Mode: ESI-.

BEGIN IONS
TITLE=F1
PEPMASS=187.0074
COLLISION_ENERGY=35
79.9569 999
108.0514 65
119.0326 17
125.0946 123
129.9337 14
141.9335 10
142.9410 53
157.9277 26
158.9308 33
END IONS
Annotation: Ion formula probably C7H7O4S-.

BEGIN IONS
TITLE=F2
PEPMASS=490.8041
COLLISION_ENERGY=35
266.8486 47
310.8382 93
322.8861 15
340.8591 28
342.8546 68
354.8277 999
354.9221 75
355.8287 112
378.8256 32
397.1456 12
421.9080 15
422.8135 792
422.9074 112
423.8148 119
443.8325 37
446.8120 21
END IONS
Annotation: Likely inorganic or metal-containing ion.

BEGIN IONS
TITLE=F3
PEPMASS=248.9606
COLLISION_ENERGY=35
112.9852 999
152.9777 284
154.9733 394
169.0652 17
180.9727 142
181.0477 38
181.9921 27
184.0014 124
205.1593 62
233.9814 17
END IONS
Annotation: Likely inorganic or metal-containing ion.

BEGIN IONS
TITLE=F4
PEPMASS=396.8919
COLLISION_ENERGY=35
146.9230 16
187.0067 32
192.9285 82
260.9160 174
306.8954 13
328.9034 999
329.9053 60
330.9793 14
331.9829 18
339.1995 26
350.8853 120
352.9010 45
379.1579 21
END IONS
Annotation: Reads as salt cluster ion (C2H5N2O14PNa2K-).

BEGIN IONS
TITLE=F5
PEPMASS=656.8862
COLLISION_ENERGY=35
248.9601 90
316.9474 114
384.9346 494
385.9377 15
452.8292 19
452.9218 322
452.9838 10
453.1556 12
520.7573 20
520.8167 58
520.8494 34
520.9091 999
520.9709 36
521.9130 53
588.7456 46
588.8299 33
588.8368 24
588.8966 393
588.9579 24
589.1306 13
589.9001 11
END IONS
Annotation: Likely inorganic or metal-containing ion.

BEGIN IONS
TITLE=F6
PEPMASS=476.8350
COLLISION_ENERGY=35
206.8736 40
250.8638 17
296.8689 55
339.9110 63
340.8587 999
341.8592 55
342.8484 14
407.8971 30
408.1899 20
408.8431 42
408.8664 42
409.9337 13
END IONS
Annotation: Likely inorganic or metal-containing ion.

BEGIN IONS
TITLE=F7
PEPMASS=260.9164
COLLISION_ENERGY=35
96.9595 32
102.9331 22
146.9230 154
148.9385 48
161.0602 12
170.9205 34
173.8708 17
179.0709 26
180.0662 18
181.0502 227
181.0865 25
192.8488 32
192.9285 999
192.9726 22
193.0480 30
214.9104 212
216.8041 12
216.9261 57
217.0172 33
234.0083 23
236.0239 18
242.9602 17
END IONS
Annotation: Likely inorganic or metal-containing ion.

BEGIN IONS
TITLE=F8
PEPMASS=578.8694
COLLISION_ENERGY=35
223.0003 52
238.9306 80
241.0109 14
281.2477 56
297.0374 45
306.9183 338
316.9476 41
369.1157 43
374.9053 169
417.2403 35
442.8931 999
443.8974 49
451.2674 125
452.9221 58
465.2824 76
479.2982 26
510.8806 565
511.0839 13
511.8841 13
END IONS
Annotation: Likely inorganic or metal-containing ion.

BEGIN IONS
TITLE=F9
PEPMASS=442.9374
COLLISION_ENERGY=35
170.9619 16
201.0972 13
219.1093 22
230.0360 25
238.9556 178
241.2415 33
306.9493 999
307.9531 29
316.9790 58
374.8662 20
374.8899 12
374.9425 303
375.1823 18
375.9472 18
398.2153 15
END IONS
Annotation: Likely inorganic or metal-containing ion.

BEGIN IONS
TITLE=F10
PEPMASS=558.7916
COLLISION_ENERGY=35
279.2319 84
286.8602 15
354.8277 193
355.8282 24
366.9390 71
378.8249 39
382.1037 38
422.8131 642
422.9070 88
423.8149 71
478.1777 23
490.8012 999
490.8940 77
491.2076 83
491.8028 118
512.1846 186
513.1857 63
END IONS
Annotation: Likely inorganic or metal-containing ion.

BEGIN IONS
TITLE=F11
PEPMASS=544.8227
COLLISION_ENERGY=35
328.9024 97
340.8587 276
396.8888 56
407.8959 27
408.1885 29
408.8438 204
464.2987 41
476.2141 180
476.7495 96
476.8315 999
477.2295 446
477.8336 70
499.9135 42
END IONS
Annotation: Likely inorganic or metal-containing ion.

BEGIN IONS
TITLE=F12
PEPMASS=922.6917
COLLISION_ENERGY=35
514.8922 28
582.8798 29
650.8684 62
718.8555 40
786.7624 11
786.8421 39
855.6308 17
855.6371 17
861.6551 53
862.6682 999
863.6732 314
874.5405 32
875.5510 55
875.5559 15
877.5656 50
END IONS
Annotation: Probably PC O-44:5, C52H96NO7P, as [M+HCOO]-.
Peak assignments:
- 862.6682: C51H93NO7P- (C2H4O2 lost)

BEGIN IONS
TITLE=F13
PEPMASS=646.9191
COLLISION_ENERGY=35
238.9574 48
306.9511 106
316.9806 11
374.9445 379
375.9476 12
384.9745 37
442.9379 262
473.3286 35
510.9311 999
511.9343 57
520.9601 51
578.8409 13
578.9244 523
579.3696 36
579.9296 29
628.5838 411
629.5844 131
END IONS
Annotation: Likely inorganic or metal-containing ion.

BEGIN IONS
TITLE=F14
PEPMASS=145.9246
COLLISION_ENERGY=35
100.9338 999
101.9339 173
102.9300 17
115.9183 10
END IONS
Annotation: Likely inorganic or metal-containing ion.

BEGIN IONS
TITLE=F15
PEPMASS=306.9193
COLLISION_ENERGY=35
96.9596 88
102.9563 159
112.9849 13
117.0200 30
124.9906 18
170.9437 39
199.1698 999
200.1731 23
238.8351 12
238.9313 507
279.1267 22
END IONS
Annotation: Likely inorganic or metal-containing ion.

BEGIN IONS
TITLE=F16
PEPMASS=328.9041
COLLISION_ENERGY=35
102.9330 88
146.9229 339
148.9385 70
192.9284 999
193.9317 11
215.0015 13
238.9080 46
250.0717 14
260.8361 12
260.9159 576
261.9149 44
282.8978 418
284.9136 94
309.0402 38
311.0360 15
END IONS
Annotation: Likely inorganic or metal-containing ion.

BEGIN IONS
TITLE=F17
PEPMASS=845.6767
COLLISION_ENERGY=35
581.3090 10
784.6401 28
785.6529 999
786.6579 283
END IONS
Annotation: A weak lead: SM 41:1;O2, C46H93N2O6P, [M+HCOO]-.
Peak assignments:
- 785.6529: C45H90N2O6P- (C2H4O2 lost)

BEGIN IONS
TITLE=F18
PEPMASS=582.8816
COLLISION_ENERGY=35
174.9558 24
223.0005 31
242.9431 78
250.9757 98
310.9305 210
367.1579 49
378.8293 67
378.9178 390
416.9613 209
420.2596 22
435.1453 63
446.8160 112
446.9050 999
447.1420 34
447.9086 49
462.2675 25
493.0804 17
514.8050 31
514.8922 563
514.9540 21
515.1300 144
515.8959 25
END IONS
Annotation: Likely inorganic or metal-containing ion.

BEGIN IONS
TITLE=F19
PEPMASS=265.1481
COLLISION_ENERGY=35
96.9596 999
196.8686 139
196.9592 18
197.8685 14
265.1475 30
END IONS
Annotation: Ion C12H25O4S-, likely [M-H]- of C12H26O4S; structure open. Class: Organic sulfuric acids and derivatives.
Peak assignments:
- 265.1475: precursor
- 96.9596: HO4S-
Possible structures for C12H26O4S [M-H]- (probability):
- 0.26 Dodecyl sulfate, CCCCCCCCCCCCOS(=O)(=O)O
- 0.04 2-methylundecyl hydrogen sulfate, CCCCCCCCCC(C)COS(=O)(=O)O
- 0.04 7-methylundecyl hydrogen sulfate, CCCCC(C)CCCCCCOS(=O)(=O)O
- 0.66 none of these

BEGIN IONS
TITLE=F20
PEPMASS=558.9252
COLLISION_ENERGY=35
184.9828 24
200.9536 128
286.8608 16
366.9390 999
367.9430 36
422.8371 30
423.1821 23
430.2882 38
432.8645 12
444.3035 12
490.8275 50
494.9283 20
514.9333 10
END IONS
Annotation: Likely inorganic or metal-containing ion.

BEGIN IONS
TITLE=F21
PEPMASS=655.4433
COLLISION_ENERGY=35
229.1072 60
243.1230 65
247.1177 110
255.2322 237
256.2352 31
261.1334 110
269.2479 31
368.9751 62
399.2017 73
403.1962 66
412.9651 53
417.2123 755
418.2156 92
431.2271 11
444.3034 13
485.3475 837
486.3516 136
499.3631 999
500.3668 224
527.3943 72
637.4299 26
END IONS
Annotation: Ion formula probably C36H63O10-.
Peak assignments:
- 527.3943: C30H55O7-
- 499.3631: C28H51O7-
- 485.3475: C27H49O7-
- 417.2123: C20H33O9-
- 403.1962: C19H31O9-
- 399.2017: C20H31O8-
- 261.1334: C12H21O6-
- 255.2322: C16H31O2-
- 243.1230: C12H19O5-
- 229.1072: C11H17O5-

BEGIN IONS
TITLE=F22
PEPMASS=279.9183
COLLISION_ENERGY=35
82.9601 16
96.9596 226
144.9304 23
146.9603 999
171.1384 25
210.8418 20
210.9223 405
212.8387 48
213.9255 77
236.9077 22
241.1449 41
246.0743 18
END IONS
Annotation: [M-H]- of C2HF6NO4S2, probably O=S(=O)(NS(=O)(=O)C(F)(F)F)C(F)(F)F.
Peak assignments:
- 213.9255: CF4NO3S2- (CF2O lost)
Possible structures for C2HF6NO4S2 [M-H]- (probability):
- 0.88 O=S(=O)(NS(=O)(=O)C(F)(F)F)C(F)(F)F
- 0.12 none of these
